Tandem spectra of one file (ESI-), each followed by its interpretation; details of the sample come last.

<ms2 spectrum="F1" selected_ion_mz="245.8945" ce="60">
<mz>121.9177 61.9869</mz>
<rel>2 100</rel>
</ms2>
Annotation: Reads as inorganic or metal-containing ion. (p = 0.65). Retention 8.5 min.

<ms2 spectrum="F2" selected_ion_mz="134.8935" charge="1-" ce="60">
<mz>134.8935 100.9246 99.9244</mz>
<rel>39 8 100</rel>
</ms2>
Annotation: Reads as inorganic or metal-containing ion. This scan alone may not settle the call. (p = 0.78). Retention 8.5 min.

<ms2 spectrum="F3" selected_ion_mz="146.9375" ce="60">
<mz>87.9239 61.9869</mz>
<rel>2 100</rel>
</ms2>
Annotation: Reads as inorganic or metal-containing ion. (p = 0.80) The spectrum may be mixed. Retention 8.6 min.

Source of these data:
Species: Rattus norvegicus
Mass spectrometer: Thermo Q Exactive Orbitrap
Preparation in this study: Feces (100 mg) extracted with 75% methanol, sonicated, centrifuged and filtered; reversed-phase UPLC HSS T3 column, Thermo Q Exactive Orbitrap.
Time: 2 weeks
Health: CCl4-induced liver fibrosis
Treatment: normal saline (CCl4 model control)
Material: feces
Run details: sample source: normal saline
Dataset: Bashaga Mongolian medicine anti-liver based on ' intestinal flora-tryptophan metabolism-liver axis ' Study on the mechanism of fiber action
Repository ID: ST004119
